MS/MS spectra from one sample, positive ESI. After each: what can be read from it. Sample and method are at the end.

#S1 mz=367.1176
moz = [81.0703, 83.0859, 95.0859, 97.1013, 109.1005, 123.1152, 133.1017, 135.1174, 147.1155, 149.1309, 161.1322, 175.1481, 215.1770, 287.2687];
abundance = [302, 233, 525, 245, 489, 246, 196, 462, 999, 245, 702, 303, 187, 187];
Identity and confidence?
Formula candidates: C21H19O6+, score 0.69. If right, neutral C21H18O6, [M+H]+. Assuming C21H19O6+: assigned ions: 133.1017 C10H13+, 95.0859 C7H11+, 83.0859 C6H11+, 81.0703 C6H9+. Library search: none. RT = 1075 s

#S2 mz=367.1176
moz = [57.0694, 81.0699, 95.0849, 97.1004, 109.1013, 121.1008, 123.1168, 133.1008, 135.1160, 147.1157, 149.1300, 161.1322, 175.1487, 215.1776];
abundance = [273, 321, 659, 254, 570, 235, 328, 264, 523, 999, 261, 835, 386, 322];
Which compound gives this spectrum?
Formula candidates: C21H19O6+, score 0.60; C22H23OS2+, score 0.13. Assuming C21H19O6+: main product ions: 133.1008 C10H13+, 121.1008 C9H13+, 95.0849 C7H11+, 81.0699 C6H9+, 57.0694 C4H9+. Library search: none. RT = 1079 s

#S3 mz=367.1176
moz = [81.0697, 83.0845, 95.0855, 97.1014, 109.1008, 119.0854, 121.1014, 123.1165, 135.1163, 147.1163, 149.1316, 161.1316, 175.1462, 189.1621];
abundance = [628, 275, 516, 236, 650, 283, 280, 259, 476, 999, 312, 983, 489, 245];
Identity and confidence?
Formula candidates: C21H19O6+, score 0.60. Assuming C21H19O6+: main product ions: 121.1014 C9H13+, 119.0854 C9H11+, 95.0855 C7H11+, 83.0845 C6H11+, 81.0697 C6H9+. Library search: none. RT = 1082 s

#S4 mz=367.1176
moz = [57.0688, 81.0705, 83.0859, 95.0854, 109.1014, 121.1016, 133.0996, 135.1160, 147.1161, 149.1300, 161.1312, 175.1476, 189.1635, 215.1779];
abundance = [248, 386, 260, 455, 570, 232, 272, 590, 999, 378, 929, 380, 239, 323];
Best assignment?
By mass alone: 161.1312 C12H17+, 147.1161 C11H15+, 135.1160 C10H15+, 121.1016 C9H13+, 109.1014 C8H13+, 95.0854 C7H11+, 83.0859 C6H11+, 81.0705 C6H9+, 57.0688 C4H9+. Formula candidates: C22H23OS2+, score 0.16. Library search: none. RT = 1086 s

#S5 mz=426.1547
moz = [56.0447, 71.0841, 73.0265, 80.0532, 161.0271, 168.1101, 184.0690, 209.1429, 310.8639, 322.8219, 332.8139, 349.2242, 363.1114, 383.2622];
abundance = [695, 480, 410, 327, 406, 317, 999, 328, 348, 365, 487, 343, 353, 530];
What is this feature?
No confident formula. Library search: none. RT = 1088 s

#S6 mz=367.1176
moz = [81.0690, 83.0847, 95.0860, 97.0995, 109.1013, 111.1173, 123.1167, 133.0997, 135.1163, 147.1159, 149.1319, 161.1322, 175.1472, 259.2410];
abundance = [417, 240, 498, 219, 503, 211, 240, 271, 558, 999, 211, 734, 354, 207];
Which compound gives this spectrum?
Formula candidates: C21H19O6+, score 0.69. Assuming C21H19O6+: peaks explained: 95.0860 C7H11+, 83.0847 C6H11+, 81.0690 C6H9+. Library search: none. RT = 1089 s

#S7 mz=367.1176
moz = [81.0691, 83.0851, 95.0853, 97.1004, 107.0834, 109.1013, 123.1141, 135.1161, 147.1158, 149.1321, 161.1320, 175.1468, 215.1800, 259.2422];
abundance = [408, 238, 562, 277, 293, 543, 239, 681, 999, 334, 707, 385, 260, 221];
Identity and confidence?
By mass alone: 161.1320 C12H17+, 149.1321 C11H17+, 147.1158 C11H15+, 135.1161 C10H15+, 109.1013 C8H13+, 97.1004 C7H13+, 95.0853 C7H11+, 83.0851 C6H11+, 81.0691 C6H9+. No confident formula. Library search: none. RT = 1093 s

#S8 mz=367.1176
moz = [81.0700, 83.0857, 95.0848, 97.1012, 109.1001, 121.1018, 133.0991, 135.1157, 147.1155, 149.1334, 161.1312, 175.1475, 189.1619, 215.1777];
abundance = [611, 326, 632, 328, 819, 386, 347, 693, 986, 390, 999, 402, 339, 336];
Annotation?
Formula candidates: C21H19O6+, score 0.55. Assuming C21H19O6+: fragments: 121.1018 C9H13+, 95.0848 C7H11+, 83.0857 C6H11+, 81.0700 C6H9+. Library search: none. RT = 1096 s

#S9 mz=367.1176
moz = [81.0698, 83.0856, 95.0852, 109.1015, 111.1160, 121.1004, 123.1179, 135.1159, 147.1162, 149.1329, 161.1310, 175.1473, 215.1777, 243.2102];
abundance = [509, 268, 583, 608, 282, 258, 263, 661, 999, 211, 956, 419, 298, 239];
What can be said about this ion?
Formula candidates: C21H19O6+, score 0.70. Assuming C21H19O6+: fragment formulas: 121.1004 C9H13+, 95.0852 C7H11+, 83.0856 C6H11+, 81.0698 C6H9+. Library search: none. RT = 1100 s

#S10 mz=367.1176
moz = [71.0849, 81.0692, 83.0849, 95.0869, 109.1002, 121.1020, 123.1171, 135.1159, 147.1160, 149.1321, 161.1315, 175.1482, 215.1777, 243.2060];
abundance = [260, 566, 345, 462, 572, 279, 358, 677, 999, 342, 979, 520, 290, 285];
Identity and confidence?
Formula candidates: C21H19O6+, score 0.60. Assuming C21H19O6+: peaks explained: 83.0849 C6H11+, 81.0692 C6H9+, 71.0849 C5H11+. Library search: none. RT = 1103 s

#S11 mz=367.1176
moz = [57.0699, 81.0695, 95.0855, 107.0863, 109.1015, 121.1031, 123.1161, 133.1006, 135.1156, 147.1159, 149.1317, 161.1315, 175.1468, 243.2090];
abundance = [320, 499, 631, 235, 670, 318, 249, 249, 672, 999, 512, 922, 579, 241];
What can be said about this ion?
Formula candidates: C21H19O6+, score 0.71. If right, neutral C21H18O6, [M+H]+. Assuming C21H19O6+: fragments: 133.1006 C10H13+, 95.0855 C7H11+, 81.0695 C6H9+, 57.0699 C4H9+. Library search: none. RT = 1107 s

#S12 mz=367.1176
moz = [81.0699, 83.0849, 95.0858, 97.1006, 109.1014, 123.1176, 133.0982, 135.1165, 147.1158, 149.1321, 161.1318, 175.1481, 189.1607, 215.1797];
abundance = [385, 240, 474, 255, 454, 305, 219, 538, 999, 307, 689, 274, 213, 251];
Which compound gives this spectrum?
Formula candidates: C21H19O6+, score 0.52. If right, neutral C21H18O6, [M+H]+. Assuming C21H19O6+: fragments: 95.0858 C7H11+, 83.0849 C6H11+, 81.0699 C6H9+. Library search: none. RT = 1111 s

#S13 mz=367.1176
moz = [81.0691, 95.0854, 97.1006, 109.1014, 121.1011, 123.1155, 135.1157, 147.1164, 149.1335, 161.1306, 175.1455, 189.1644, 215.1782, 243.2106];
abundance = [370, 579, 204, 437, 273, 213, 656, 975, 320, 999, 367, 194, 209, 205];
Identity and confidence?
By mass alone: 147.1164 C11H15+, 135.1157 C10H15+, 121.1011 C9H13+, 109.1014 C8H13+, 97.1006 C7H13+, 95.0854 C7H11+, 81.0691 C6H9+. No confident formula. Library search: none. RT = 1114 s

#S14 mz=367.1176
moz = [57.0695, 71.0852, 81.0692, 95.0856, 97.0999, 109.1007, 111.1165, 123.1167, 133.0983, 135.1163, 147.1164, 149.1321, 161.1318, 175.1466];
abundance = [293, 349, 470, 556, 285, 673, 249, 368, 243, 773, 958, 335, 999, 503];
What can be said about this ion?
Formula candidates: C21H19O6+, score 0.71. Assuming C21H19O6+: assigned ions: 95.0856 C7H11+, 81.0692 C6H9+, 71.0852 C5H11+, 57.0695 C4H9+. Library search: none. RT = 1118 s

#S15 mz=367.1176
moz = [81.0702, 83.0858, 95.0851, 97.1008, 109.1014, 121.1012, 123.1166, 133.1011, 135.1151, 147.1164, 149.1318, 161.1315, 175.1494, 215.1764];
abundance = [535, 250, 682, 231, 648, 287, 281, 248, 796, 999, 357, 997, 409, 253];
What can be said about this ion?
By mass alone: 161.1315 C12H17+, 149.1318 C11H17+, 147.1164 C11H15+, 133.1011 C10H13+, 123.1166 C9H15+, 121.1012 C9H13+, 109.1014 C8H13+, 97.1008 C7H13+, 95.0851 C7H11+, 83.0858 C6H11+, 81.0702 C6H9+. No confident formula. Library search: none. RT = 1121 s

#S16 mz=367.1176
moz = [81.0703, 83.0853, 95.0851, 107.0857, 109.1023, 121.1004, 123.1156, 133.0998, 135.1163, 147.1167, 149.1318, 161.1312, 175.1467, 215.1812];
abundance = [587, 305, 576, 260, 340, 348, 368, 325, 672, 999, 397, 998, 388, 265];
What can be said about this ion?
Formula candidates: C21H19O6+, score 0.70. Assuming C21H19O6+: fragments: 133.0998 C10H13+, 121.1004 C9H13+, 107.0857 C8H11+, 95.0851 C7H11+, 83.0853 C6H11+, 81.0703 C6H9+. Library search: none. RT = 1125 s

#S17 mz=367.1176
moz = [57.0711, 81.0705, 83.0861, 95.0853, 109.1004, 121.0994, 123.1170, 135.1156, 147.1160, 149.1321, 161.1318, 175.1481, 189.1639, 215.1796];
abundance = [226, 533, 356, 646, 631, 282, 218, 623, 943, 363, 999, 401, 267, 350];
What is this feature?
Formula candidates: C21H19O6+, score 0.69. Assuming C21H19O6+: peaks explained: 95.0853 C7H11+, 83.0861 C6H11+, 81.0705 C6H9+. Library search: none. RT = 1128 s

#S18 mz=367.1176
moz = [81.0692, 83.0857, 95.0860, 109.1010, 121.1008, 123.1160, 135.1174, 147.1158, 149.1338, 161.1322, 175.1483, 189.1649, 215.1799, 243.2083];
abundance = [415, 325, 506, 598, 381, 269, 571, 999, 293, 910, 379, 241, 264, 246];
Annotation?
Formula candidates: C21H19O6+, score 0.63. Assuming C21H19O6+: assigned ions: 121.1008 C9H13+, 95.0860 C7H11+, 83.0857 C6H11+, 81.0692 C6H9+. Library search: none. RT = 1132 s

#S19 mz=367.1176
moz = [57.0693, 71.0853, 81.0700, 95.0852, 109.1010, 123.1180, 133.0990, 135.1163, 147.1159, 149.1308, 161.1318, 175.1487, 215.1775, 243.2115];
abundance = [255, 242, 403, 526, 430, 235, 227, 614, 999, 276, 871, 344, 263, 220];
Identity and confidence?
By mass alone: 161.1318 C12H17+, 147.1159 C11H15+, 135.1163 C10H15+, 109.1010 C8H13+, 95.0852 C7H11+, 81.0700 C6H9+, 71.0853 C5H11+, 57.0693 C4H9+. Formula candidates: C22H23OS2+, score 0.14. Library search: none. RT = 1135 s

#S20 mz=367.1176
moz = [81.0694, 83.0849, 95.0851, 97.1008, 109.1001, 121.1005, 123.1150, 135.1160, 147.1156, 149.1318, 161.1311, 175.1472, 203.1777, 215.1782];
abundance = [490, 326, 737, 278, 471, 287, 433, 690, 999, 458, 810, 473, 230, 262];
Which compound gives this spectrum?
Formula candidates: C21H19O6+, score 0.69. Assuming C21H19O6+: assigned ions: 121.1005 C9H13+, 95.0851 C7H11+, 83.0849 C6H11+, 81.0694 C6H9+. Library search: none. RT = 1142 s

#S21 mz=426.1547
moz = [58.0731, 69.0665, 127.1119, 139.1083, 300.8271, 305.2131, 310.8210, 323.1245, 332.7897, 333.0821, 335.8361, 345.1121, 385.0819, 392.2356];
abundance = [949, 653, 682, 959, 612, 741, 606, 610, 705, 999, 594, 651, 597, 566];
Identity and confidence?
Ion formula probably C23H24NO7+. Much of the strong signal is not assigned to this ion. RT = 1145 s

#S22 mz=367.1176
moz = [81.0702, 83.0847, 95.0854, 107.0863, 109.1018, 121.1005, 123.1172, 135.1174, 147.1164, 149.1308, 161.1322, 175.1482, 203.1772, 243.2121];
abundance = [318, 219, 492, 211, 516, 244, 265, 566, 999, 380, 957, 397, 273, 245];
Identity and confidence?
Formula candidates: C21H19O6+, score 0.60. Assuming C21H19O6+: peaks explained: 121.1005 C9H13+, 95.0854 C7H11+, 83.0847 C6H11+, 81.0702 C6H9+. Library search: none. RT = 1146 s

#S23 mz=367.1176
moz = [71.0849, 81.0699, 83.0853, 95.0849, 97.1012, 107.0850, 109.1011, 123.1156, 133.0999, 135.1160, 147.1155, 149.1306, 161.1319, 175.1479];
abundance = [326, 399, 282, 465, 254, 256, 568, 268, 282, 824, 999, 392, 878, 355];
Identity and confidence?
Formula candidates: C21H19O6+, score 0.69. Assuming C21H19O6+: peaks explained: 133.0999 C10H13+, 107.0850 C8H11+, 95.0849 C7H11+, 83.0853 C6H11+, 81.0699 C6H9+, 71.0849 C5H11+. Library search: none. RT = 1149 s

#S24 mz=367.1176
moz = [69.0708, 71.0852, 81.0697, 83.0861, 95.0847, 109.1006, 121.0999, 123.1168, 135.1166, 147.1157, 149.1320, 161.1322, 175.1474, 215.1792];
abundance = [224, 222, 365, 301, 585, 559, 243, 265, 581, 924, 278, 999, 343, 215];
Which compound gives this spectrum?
Formula candidates: C21H19O6+, score 0.71. Assuming C21H19O6+: assigned ions: 121.0999 C9H13+, 95.0847 C7H11+, 83.0861 C6H11+, 81.0697 C6H9+, 71.0852 C5H11+. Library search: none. RT = 1153 s

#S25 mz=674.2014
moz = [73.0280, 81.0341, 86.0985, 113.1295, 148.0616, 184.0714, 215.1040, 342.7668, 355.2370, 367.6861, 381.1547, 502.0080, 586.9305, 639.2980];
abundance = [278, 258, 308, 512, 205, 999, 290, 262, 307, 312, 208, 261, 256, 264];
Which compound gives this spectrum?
By mass alone: 81.0341 C5H5O+, 73.0280 C3H5O2+. No confident formula. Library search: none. RT = 1154 s

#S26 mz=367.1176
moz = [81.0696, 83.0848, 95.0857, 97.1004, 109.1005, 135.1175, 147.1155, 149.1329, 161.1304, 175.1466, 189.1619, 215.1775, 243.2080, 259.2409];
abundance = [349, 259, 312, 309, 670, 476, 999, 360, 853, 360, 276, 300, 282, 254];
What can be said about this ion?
By mass alone: 149.1329 C11H17+, 109.1005 C8H13+, 97.1004 C7H13+, 95.0857 C7H11+, 83.0848 C6H11+, 81.0696 C6H9+. No confident formula. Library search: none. RT = 1156 s

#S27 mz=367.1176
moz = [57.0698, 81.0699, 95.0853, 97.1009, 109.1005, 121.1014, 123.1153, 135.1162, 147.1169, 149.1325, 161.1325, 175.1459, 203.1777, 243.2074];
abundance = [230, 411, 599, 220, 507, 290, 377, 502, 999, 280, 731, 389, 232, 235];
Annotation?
Ion formula probably C21H19O6+. Another ion of the same compound would help confirm this. RT = 1160 s

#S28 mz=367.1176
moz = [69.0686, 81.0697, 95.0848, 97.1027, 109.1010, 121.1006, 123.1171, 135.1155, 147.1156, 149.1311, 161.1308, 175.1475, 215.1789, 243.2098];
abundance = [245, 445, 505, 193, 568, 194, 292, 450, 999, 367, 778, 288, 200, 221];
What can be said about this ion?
By mass alone: 147.1156 C11H15+, 123.1171 C9H15+, 121.1006 C9H13+, 109.1010 C8H13+, 95.0848 C7H11+, 81.0697 C6H9+. No confident formula. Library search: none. RT = 1163 s

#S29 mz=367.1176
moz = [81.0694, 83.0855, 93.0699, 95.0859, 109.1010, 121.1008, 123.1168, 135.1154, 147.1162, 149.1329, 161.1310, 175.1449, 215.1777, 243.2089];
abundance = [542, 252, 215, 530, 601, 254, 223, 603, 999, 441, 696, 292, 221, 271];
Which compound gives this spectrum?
By mass alone: 149.1329 C11H17+, 147.1162 C11H15+, 123.1168 C9H15+, 121.1008 C9H13+, 109.1010 C8H13+, 95.0859 C7H11+, 93.0699 C7H9+, 83.0855 C6H11+, 81.0694 C6H9+. No confident formula. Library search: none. RT = 1167 s

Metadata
Organism: Homo sapiens
Instrument: 6520 Quadrupole Time-of-Flight LC/MS
Preparation in this study: Curcumin incubated with human liver microsomes in vitro; analysed by LC-QTOF MS on an Agilent 6520.
Study design: In vitro metabolism of curcumin by human liver microsomes, analysed by LC-MS to detect curcumin metabolites.
Material: human liver microsomes
Treatment: curcumin
Setting: in vitro incubation
Project: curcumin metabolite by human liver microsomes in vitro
